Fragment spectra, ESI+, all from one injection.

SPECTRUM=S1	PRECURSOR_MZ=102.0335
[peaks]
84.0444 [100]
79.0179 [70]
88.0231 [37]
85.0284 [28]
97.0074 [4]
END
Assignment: No annotation. RT 76 s.

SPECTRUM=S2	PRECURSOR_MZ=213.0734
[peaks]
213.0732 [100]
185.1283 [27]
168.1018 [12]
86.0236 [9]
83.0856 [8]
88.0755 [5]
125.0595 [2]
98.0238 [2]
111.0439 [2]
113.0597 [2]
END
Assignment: Composition C8H14NaO5+; not identified further. This ion alone may not settle the call. RT 75 s.

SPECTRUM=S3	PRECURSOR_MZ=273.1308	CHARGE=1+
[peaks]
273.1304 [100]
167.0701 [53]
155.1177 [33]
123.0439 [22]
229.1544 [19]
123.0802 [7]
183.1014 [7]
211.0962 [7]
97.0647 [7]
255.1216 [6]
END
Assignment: Likely formula C11H22O6 ([M+Na]+, ion C11H22NaO6+). This ion alone may not settle the call. Estimated probability 0.89. RT 117 s.
Annotated peaks: m/z 97.0647 C6H9O+; m/z 123.0439 C7H7O2+; m/z 123.0802 C8H11O+; m/z 167.0701 C9H11O3+; m/z 183.1014 C10H15O3+ (CH7NaO3 lost); m/z 273.1304 C11H22NaO6+ (precursor)

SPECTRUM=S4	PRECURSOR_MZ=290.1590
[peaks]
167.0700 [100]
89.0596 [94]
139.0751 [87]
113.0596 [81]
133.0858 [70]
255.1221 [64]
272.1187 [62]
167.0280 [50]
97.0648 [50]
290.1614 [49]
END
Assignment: Best ion formula, uncertain: C13H24NO6+. Estimated probability 0.83. RT 121 s.
Annotated peaks: m/z 89.0596 C4H9O2+; m/z 97.0648 C6H9O+; m/z 113.0596 C6H9O2+; m/z 133.0858 C6H13O3+; m/z 139.0751 C8H11O2+; m/z 255.1221 C13H19O5+ (H2O + NH3 lost); m/z 290.1614 C13H24NO6+ (precursor)

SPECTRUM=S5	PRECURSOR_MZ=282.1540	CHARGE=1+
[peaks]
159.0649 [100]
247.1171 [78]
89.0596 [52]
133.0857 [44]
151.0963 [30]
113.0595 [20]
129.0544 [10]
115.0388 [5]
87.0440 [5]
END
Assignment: Likely formula C11H20O7 ([M+NH4]+, ion C11H24NO7+). Estimated probability 1.00. RT 109 s.
Annotated peaks: m/z 87.0440 C4H7O2+; m/z 89.0596 C4H9O2+; m/z 113.0595 C6H9O2+; m/z 115.0388 C5H7O3+; m/z 129.0544 C6H9O3+; m/z 133.0857 C6H13O3+; m/z 151.0963 C6H15O4+; m/z 247.1171 C11H19O6+ (H2O + NH3 lost)

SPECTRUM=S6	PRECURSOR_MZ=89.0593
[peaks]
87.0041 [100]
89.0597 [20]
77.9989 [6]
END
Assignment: Best ion formula, uncertain: C4H9O2+. A better scan would help confirm this. Some main peaks are unassigned, so the spectrum may be mixed. RT 70 s.

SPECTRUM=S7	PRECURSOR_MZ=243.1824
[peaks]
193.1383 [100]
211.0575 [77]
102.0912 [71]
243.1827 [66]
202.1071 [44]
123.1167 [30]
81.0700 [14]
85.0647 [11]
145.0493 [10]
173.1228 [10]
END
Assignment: By mass alone: 123.1167 C9H15+, 102.0912 C5H12NO+, 81.0700 C6H9+. RT 54 s.

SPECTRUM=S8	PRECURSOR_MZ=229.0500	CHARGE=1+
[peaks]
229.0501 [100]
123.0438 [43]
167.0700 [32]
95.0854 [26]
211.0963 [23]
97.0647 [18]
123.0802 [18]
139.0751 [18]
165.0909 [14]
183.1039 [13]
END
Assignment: By mass alone: 123.0438 C7H7O2+. RT 109 s.

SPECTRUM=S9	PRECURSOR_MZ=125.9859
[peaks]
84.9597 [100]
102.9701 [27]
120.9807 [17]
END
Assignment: Probably not a sample metabolite as such: calcium adduct ion, CaC3H4NO2+. Estimated probability 0.65. RT 80 s.

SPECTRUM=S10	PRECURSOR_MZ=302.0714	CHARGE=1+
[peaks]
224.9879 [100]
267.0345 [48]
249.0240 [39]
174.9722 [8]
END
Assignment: Ranked ion formulas (unconfirmed): C12H17ClN3O2S+ (score 0.23, explains 95%). Precursor loses H2O + NH3 to 267.0345. RT 97 s.

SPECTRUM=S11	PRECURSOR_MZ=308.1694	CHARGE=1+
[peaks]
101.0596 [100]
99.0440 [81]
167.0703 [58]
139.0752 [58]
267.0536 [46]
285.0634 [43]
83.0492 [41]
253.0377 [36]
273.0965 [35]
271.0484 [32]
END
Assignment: Best ion formula, uncertain: C13H26NO7+. Estimated probability 0.79. RT 94 s.
Annotated peaks: m/z 83.0492 C5H7O+; m/z 99.0440 C5H7O2+; m/z 101.0596 C5H9O2+; m/z 139.0752 C8H11O2+; m/z 167.0703 C9H11O3+

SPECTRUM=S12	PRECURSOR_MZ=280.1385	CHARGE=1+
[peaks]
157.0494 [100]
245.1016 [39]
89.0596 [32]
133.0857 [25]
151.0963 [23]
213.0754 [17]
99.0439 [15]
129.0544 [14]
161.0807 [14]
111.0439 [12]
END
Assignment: Best ion formula, uncertain: C11H22NO7+. Estimated probability 0.51. RT 104 s.
Annotated peaks: m/z 89.0596 C4H9O2+; m/z 99.0439 C5H7O2+; m/z 111.0439 C6H7O2+; m/z 129.0544 C6H9O3+; m/z 133.0857 C6H13O3+; m/z 151.0963 C6H15O4+; m/z 161.0807 C7H13O4+; m/z 213.0754 C10H13O5+ (CH9NO2 lost); m/z 245.1016 C11H17O6+ (H2O + NH3 lost)

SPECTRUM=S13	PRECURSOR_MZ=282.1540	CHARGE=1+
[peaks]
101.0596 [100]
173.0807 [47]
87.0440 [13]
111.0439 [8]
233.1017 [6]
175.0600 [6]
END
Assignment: Best ion formula, uncertain: C11H24NO7+. Estimated probability 0.63. RT 60 s.
Annotated peaks: m/z 87.0440 C4H7O2+; m/z 101.0596 C5H9O2+; m/z 111.0439 C6H7O2+; m/z 173.0807 C8H13O4+; m/z 233.1017 C10H17O6+ (CH7NO lost)

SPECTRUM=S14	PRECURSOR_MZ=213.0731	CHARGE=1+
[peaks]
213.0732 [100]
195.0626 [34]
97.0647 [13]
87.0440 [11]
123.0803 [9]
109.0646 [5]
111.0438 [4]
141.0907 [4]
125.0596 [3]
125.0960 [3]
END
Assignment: Likely formula C8H14O5 ([M+Na]+, ion C8H14NaO5+). A better scan would help confirm this. Estimated probability 0.91. RT 105 s.
Annotated peaks: m/z 87.0440 C4H7O2+; m/z 97.0647 C6H9O+; m/z 109.0646 C7H9O+; m/z 111.0438 C6H7O2+; m/z 125.0596 C7H9O2+ (CH5NaO3 lost); m/z 195.0626 C8H12NaO4+ (H2O lost); m/z 213.0732 C8H14NaO5+ (precursor)

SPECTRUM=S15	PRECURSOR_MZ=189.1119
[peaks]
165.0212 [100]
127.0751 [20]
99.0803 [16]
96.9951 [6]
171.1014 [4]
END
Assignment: Likely formula C9H16O4 ([M+H]+, ion C9H17O4+). Some main peaks are unassigned, so the spectrum may be mixed. RT 112 s.

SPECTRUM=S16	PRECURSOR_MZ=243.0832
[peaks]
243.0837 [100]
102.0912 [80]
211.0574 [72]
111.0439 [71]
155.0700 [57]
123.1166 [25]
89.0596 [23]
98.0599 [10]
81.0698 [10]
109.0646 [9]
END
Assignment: Best ion formula, uncertain: C9H16NaO6+. This ion alone may not settle the call. Estimated probability 0.59. RT 87 s.
Annotated peaks: m/z 81.0698 C6H9+; m/z 89.0596 C4H9O2+; m/z 109.0646 C7H9O+; m/z 111.0439 C6H7O2+; m/z 155.0700 C8H11O3+ (CH5NaO3 lost); m/z 211.0574 C8H12NaO5+ (CH4O lost); m/z 243.0837 C9H16NaO6+ (precursor)

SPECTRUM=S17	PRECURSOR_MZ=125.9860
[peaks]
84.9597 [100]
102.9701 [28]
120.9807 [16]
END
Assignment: Probably not a sample metabolite as such: calcium adduct ion, CaC3H4NO2+. Estimated probability 0.65. RT 55 s.

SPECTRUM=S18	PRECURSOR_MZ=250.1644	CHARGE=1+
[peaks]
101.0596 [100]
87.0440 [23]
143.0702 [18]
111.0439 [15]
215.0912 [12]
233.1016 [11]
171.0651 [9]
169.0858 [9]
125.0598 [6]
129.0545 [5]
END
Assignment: Best ion formula, uncertain: C11H24NO5+. Estimated probability 0.63. RT 60 s.
Annotated peaks: m/z 87.0440 C4H7O2+; m/z 101.0596 C5H9O2+; m/z 111.0439 C6H7O2+; m/z 125.0598 C7H9O2+; m/z 129.0545 C6H9O3+; m/z 169.0858 C9H13O3+ (C2H11NO2 lost)

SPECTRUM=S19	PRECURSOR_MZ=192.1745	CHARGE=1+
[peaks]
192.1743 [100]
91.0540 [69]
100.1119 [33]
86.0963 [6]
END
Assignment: [M]+ of C13H22N; a weak lead is Benzyl-triethylammonium, CC[N+](CC)(CC)Cc1ccccc1 or something close to it. Class: Benzene and substituted derivatives. Estimated probability 0.68. RT 102 s.
Annotated peaks: m/z 86.0963 C5H12N+; m/z 91.0540 C7H7+; m/z 100.1119 C6H14N+ (C7H8 lost); m/z 192.1743 C13H22N+ (precursor)
Chance of each structure for C13H22N [M]+: Benzyl-triethylammonium, CC[N+](CC)(CC)Cc1ccccc1 0.47; none of these 0.53

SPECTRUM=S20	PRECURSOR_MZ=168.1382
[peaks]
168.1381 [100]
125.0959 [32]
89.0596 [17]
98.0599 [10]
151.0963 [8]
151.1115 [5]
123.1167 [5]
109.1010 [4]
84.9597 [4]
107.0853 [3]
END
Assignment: Likely formula C10H17NO ([M+H]+, ion C10H18NO+). Estimated probability 0.77. RT 73 s.
Annotated peaks: m/z 98.0599 C5H8NO+ (C5H10 lost); m/z 107.0853 C8H11+ (C2H7NO lost); m/z 109.1010 C8H13+ (C2H5NO lost); m/z 123.1167 C9H15+ (CH3NO lost); m/z 125.0959 C8H13O+ (C2H5N lost); m/z 151.1115 C10H15O+ (NH3 lost); m/z 168.1381 C10H18NO+ (precursor)

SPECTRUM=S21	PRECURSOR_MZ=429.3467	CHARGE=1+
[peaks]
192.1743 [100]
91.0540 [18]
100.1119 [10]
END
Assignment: Best ion formula, uncertain: C27H45N2O2+. Estimated probability 0.53. RT 86 s.
Annotated peaks: m/z 91.0540 C7H7+; m/z 100.1119 C6H14N+; m/z 192.1743 C13H22N+

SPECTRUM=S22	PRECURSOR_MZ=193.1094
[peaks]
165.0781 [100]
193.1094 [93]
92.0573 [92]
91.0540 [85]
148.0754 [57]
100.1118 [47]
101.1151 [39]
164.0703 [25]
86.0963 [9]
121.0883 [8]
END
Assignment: Precursor loses C2H4 to 165.0781. By mass alone: 100.1118 C6H14N+, 86.0963 C5H12N+. RT 103 s.

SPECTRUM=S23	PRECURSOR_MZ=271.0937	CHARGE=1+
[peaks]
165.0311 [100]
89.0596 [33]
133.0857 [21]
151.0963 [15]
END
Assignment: Best ion formula, uncertain: C14H16NaO4+. This ion alone may not settle the call. Estimated probability 0.78. RT 109 s.
Annotated peaks: m/z 165.0311 C10H6NaO+

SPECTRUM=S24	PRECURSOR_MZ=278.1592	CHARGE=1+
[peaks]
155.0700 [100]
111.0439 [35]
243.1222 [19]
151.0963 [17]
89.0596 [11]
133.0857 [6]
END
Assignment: Best ion formula, uncertain: C12H24NO6+. Some main peaks are unassigned, so the spectrum may be mixed. RT 117 s.

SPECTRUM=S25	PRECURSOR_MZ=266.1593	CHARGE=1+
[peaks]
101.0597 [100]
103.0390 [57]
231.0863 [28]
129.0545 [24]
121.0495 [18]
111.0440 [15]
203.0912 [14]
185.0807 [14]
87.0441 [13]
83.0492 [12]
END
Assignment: Likely formula C11H20O6 ([M+NH4]+, ion C11H24NO6+). Estimated probability 0.79. RT 45 s.
Annotated peaks: m/z 83.0492 C5H7O+; m/z 87.0441 C4H7O2+; m/z 101.0597 C5H9O2+; m/z 103.0390 C4H7O3+; m/z 111.0440 C6H7O2+; m/z 121.0495 C4H9O4+; m/z 129.0545 C6H9O3+; m/z 185.0807 C9H13O4+ (C2H11NO2 lost); m/z 203.0912 C9H15O5+ (C2H9NO lost)

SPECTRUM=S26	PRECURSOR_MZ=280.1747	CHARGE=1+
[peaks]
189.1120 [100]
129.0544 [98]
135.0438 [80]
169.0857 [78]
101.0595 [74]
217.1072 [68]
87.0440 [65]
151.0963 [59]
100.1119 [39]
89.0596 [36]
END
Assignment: Best ion formula, uncertain: C12H26NO6+. Estimated probability 0.69. RT 100 s.
Annotated peaks: m/z 87.0440 C4H7O2+; m/z 89.0596 C4H9O2+; m/z 100.1119 C6H14N+; m/z 101.0595 C5H9O2+; m/z 129.0544 C6H9O3+; m/z 135.0438 C8H7O2+; m/z 151.0963 C6H15O4+; m/z 169.0857 C9H13O3+; m/z 189.1120 C9H17O4+ (C3H9NO2 lost); m/z 217.1072 C10H17O5+ (C2H9NO lost)
Chance of each structure for C12H22O6 [M+NH4]+: Etoglucid, C(COCCOCC1CO1)OCCOCC1CO1 0.30; none of these 0.70

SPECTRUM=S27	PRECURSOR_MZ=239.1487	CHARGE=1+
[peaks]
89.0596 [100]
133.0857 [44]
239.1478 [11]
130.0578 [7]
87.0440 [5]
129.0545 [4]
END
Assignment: Likely pentaethylene glycol, OCCOCCOCCOCCOCCO (C10H22O6, [M+H]+). Class: Organooxygen compounds. Estimated probability 0.83. RT 52 s.
Annotated peaks: m/z 87.0440 C4H7O2+; m/z 89.0596 C4H9O2+; m/z 129.0545 C6H9O3+; m/z 133.0857 C6H13O3+; m/z 239.1478 C10H23O6+ (precursor)
Chance of each structure for C10H22O6 [M+H]+: pentaethylene glycol, OCCOCCOCCOCCOCCO 0.83; none of these 0.17

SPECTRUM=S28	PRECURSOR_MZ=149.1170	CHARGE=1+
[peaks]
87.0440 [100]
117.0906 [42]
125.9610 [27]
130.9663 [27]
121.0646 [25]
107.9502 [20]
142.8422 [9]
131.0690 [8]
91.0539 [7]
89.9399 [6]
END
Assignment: Ranked ion formulas (unconfirmed): C7H17O3+ (score 0.63, explains 36%). If right, neutral C7H16O3, [M+H]+. Assuming C7H17O3+: peaks explained: 117.0906 C6H13O2+, 87.0440 C4H7O2+. Precursor loses CH4O to 117.0906. RT 92 s.

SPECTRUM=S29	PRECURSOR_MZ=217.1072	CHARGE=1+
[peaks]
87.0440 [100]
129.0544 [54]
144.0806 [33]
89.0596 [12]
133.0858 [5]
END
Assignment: Tentatively Lactone G (AA-DEG), O=C1CCCCC(=O)OCCOCCO1 (C10H16O5, [M+H]+). A better scan would help confirm this. Estimated probability 0.50. RT 87 s.
Annotated peaks: m/z 87.0440 C4H7O2+; m/z 89.0596 C4H9O2+; m/z 129.0544 C6H9O3+ (C4H8O2 lost); m/z 133.0858 C6H13O3+ (C4H4O2 lost)
Chance of each structure for C10H16O5 [M+H]+: Lactone G (AA-DEG), O=C1CCCCC(=O)OCCOCCO1 0.50; none of these 0.50

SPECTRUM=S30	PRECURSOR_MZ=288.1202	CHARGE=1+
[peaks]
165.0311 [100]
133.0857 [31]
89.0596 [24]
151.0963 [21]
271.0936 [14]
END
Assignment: Composition C14H19NNaO4+; not identified further. This ion alone may not settle the call. Some main peaks are unassigned, so the spectrum may be mixed. RT 108 s.

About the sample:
Source: Homo sapiens
MS platform: Q Exactive
Clinical group: no disease reported
Method: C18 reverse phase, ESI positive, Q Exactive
Extract: methanol-water (1:1)
Material: tooth powder
Project: phase2 1000 teeth
